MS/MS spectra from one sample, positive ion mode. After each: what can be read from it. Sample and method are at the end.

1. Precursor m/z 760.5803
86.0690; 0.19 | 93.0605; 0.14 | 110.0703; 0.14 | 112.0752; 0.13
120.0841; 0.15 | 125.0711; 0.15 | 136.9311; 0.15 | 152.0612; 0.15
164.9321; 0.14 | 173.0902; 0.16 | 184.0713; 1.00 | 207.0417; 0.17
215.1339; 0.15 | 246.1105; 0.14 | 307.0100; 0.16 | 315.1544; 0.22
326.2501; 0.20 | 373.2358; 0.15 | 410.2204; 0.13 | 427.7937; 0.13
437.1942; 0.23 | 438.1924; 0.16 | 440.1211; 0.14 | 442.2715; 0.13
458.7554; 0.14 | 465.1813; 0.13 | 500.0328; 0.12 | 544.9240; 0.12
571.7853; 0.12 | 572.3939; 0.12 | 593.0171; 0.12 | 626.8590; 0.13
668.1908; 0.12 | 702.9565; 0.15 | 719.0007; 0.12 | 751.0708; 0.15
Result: Composition C42H83NO8P+; not identified further. A better scan would help confirm this. Some main peaks are unassigned, so the spectrum may be mixed. RT 6.0 min.

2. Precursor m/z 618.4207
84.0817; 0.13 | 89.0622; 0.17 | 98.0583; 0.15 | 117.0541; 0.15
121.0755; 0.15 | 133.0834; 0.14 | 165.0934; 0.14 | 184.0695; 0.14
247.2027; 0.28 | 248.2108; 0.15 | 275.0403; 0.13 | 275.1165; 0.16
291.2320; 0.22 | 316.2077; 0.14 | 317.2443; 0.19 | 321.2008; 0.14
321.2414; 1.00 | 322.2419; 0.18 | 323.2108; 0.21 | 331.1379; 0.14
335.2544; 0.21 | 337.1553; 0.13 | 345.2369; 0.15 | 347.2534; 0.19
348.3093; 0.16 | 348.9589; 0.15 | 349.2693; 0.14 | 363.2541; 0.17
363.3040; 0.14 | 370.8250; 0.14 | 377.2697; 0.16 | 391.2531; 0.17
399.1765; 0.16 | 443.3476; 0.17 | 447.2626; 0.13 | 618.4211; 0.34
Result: Small ions: 121.0755 C7H9N2+, 117.0541 C5H9O3+, 84.0817 C5H10N+. No confident formula. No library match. RT 8.0 min.

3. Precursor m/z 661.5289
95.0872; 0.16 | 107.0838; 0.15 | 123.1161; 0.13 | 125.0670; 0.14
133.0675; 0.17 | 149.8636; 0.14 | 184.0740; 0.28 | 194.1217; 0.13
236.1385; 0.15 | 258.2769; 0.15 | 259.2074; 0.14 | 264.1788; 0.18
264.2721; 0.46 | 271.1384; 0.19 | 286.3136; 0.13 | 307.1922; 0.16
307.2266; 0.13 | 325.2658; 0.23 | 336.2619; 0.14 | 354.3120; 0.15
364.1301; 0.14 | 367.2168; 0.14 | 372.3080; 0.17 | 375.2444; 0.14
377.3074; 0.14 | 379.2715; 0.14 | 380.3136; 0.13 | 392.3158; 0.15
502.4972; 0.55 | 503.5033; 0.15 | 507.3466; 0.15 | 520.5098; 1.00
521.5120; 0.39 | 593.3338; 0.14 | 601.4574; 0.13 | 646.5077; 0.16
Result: Mass differences fit C2H8NO4P to 520.5098. Best ion formula, uncertain: C36H74N2O6P+. Likely class: Organic phosphoric acids and derivatives. RT 8.7 min.

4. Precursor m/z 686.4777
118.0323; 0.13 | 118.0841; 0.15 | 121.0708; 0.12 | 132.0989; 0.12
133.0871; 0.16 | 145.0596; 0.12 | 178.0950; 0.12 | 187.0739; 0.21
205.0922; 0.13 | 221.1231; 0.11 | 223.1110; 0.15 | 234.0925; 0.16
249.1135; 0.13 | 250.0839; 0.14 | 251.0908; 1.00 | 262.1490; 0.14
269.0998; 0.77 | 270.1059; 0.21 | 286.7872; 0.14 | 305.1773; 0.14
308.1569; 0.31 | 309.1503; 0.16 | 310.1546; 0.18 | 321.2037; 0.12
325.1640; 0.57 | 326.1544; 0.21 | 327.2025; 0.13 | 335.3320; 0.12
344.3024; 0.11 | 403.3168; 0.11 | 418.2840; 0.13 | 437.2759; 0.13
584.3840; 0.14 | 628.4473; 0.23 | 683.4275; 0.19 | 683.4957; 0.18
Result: Small ions: 145.0596 C5H9N2O3+. Ranked ion formulas (unconfirmed): C37H69NO8P+ (83% of fragment height). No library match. RT 10.4 min.

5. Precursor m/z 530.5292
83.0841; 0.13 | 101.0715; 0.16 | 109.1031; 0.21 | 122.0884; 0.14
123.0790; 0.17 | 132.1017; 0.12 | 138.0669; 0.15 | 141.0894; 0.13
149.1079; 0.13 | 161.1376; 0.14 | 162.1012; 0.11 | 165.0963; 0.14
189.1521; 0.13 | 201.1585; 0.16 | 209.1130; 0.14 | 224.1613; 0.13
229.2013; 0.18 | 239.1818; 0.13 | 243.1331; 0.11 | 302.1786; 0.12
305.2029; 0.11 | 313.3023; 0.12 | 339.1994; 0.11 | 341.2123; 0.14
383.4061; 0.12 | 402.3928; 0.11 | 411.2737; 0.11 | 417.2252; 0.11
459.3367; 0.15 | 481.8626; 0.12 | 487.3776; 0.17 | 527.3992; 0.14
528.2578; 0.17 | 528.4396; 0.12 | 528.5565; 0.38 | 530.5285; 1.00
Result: Best ion formula, uncertain: C34H69NNaO+. Another ion of the same compound would help confirm this. Some main peaks are unassigned, so the spectrum may be mixed. RT 12.4 min.

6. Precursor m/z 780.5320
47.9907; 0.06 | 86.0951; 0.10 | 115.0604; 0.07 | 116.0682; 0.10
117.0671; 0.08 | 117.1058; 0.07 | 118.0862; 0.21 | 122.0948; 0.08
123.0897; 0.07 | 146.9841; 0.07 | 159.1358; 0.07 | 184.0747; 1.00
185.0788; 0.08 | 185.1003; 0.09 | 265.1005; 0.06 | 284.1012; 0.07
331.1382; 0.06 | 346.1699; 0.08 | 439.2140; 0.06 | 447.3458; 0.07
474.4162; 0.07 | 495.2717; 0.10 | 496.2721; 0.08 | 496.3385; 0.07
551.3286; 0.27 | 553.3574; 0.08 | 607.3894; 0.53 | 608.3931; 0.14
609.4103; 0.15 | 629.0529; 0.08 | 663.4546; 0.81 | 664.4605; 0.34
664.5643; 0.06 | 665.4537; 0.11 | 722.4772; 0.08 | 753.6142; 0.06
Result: Small ions: 118.0862 C5H12NO2+, 86.0951 C5H12N+. No confident formula. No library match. RT 10.6 min.

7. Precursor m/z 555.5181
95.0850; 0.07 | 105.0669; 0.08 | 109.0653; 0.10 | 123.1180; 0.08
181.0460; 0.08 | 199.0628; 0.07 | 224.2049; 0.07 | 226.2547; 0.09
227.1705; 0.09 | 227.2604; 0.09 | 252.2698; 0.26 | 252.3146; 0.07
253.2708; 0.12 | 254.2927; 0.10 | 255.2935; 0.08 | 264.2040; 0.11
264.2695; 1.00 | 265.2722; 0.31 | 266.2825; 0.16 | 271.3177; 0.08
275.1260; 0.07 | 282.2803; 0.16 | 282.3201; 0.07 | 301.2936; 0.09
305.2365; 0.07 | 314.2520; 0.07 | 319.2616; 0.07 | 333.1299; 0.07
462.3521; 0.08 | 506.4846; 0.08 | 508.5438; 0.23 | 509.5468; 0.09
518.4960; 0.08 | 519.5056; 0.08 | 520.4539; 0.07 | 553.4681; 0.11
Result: Small ions: 109.0653 C7H9O+, 95.0850 C7H11+. No confident formula. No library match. RT 12.2 min.

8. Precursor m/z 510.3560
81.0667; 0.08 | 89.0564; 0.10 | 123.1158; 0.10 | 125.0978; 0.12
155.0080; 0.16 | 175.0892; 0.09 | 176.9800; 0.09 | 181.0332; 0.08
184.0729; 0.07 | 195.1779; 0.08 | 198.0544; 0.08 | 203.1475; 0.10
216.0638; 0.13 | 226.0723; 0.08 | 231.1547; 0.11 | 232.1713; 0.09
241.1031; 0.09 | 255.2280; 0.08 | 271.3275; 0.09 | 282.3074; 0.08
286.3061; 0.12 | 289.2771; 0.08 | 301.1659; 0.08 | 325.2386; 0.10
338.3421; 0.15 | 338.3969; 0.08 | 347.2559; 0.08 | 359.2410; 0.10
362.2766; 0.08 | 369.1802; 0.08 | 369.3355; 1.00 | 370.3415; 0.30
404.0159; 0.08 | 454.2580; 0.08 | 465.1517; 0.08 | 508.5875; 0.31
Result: Mass differences fit C2H8NO4P to 369.3355. Fragments: 369.3355 C23H45O3+, 338.3421 C22H44NO+. Best ion formula, uncertain: C25H53NO7P+. Likely class: Glycerophospholipids. RT 8.2 min.

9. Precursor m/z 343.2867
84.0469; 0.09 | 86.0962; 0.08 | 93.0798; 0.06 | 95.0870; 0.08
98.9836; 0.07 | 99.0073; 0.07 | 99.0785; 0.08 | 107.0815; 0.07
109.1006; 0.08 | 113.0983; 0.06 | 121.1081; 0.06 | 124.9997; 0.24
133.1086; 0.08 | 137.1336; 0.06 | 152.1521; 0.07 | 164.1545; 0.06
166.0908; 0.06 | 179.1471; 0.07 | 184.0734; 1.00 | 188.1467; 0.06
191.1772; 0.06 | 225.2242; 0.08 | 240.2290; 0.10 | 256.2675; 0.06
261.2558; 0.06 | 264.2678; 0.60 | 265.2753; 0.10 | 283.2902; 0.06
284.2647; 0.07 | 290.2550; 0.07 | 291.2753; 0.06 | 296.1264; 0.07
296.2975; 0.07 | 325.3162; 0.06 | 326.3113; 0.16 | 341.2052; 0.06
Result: Small ions: 109.1006 C8H13+, 99.0073 C4H3O3+, 86.0962 C5H12N+. No confident formula. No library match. RT 9.3 min.

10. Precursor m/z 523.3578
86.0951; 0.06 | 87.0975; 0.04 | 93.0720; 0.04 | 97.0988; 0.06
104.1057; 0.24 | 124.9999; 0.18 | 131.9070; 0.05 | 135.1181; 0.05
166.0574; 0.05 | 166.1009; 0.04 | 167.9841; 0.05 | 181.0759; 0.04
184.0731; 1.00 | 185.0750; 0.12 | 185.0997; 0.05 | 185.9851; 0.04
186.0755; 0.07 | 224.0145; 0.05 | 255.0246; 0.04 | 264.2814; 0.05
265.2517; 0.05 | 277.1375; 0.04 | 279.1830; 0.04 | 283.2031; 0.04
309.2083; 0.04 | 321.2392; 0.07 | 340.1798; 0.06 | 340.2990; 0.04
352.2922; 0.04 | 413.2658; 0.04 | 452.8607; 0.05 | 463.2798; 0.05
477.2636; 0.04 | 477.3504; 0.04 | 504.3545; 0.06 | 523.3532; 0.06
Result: Best ion formula, uncertain: C26H53NO7P+. What was isolated is the M+1 isotope of that ion. RT 6.8 min.

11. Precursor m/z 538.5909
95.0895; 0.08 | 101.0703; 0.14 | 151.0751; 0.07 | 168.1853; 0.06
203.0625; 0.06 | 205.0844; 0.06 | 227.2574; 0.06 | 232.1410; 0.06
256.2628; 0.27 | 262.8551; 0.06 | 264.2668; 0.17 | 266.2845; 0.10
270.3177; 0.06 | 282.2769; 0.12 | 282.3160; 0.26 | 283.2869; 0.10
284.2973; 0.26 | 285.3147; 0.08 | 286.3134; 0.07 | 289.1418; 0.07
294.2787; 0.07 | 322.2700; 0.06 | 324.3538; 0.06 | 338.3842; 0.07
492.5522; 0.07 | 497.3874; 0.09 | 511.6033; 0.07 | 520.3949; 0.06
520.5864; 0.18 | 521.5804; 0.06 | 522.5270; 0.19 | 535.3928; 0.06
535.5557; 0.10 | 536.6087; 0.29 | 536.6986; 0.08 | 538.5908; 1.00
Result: Best ion formula, uncertain: C36H76NO+. A better scan would help confirm this. RT 10.1 min.

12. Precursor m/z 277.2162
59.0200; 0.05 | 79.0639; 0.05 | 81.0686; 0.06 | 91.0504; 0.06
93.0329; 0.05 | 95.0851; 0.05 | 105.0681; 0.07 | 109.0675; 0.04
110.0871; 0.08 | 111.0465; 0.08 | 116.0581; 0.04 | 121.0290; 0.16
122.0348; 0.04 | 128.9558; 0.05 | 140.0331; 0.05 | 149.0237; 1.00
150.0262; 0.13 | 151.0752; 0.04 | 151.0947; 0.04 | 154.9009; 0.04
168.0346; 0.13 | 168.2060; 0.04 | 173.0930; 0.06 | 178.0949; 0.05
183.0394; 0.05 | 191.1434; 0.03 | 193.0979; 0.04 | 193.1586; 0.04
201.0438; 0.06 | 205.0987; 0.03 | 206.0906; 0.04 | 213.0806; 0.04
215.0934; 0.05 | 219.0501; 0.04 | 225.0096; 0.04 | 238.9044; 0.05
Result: Main product ions: 151.0752 C9H11O2+, 121.0290 C7H5O2+, 95.0851 C7H11+, 93.0329 C6H5O+, 81.0686 C6H9+. Best ion formula, uncertain: C18H29O2+. Some main peaks are unassigned, so the spectrum may be mixed. RT 7.3 min.

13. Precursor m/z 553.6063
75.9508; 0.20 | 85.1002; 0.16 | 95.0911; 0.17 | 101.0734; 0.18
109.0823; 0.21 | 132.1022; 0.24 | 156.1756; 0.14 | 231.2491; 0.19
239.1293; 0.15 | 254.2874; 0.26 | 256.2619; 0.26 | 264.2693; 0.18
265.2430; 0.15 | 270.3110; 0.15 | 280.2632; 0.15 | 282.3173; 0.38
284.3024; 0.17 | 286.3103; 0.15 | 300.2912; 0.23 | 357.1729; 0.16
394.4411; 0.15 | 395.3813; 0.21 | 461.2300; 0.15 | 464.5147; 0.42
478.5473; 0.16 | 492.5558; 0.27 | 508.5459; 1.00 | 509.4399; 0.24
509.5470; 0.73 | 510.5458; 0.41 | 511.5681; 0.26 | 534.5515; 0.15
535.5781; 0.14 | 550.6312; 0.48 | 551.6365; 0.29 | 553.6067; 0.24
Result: Mass differences fit C2H7N to 508.5459. Small ions: 156.1756 C10H22N+, 85.1002 C6H13+. No confident formula. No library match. RT 12.4 min.

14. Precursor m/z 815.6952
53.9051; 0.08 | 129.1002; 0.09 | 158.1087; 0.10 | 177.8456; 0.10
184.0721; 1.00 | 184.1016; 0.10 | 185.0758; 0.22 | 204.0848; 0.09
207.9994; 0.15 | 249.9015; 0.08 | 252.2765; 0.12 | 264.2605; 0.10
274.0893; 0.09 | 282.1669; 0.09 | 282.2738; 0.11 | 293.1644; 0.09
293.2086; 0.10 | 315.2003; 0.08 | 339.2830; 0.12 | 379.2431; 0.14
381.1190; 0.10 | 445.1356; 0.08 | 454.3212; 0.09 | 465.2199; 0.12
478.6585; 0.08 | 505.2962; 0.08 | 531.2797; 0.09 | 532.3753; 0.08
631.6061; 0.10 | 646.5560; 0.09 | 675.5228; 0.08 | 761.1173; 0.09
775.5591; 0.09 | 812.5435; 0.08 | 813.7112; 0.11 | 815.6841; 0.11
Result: Tentatively the lipid SM 42:1;O2 (C47H95N2O6P, [M+H]+). A better scan would help confirm this. RT 7.6 min.

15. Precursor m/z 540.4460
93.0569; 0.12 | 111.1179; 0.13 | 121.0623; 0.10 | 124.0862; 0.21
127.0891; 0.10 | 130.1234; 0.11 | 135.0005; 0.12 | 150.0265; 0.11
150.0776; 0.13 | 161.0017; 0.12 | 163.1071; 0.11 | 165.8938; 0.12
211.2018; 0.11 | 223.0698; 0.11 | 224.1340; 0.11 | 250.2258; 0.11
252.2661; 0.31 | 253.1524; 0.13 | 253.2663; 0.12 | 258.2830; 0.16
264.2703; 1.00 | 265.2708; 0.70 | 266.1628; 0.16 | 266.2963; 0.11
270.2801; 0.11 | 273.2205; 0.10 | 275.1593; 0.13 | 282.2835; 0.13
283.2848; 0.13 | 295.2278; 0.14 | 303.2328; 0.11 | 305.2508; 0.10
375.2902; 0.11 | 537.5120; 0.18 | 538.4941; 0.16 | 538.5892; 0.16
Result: Small ions: 163.1071 C6H15N2O3+, 130.1234 C7H16NO+, 111.1179 C8H15+. No confident formula. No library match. RT 8.6 min.

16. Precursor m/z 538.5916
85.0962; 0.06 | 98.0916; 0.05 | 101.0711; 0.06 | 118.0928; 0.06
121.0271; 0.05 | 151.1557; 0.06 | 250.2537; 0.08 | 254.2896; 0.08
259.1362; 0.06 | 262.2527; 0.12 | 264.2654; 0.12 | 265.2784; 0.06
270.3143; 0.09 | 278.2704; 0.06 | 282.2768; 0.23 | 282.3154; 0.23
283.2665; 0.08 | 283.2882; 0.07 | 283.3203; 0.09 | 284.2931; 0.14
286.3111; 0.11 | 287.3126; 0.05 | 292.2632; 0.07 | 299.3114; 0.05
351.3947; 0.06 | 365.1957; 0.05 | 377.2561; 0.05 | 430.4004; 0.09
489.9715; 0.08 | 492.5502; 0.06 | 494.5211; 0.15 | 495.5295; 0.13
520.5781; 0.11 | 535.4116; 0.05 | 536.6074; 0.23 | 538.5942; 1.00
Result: Mass differences fit H2O to 520.5781, C2H6O to 492.5502. Best ion formula, uncertain: C36H76NO+. A better scan would help confirm this. RT 11.7 min.

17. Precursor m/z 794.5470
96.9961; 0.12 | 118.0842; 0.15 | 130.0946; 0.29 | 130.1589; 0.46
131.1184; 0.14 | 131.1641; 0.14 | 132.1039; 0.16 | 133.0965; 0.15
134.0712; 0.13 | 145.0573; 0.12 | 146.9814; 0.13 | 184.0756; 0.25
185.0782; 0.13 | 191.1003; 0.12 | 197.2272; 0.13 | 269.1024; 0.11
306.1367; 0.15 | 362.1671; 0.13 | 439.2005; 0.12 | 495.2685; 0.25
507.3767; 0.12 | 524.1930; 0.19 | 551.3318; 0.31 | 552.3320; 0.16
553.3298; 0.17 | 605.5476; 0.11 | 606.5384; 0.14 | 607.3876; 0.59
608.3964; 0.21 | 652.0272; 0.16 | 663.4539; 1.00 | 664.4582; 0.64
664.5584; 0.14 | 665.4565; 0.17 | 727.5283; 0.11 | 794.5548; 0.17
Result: Small ions: 133.0965 C5H13N2O2+, 131.1184 C6H15N2O+, 130.1589 C8H20N+. No confident formula. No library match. RT 10.5 min.

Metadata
Instrument: maXis
Study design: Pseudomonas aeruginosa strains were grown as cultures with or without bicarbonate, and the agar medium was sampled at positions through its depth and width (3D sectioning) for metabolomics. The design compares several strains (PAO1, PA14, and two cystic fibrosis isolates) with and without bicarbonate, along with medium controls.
This injection: run type: medium control
Study: Bicarbonate and Pseudomonas 3D
Tags: 3D Microbial culture
MassIVE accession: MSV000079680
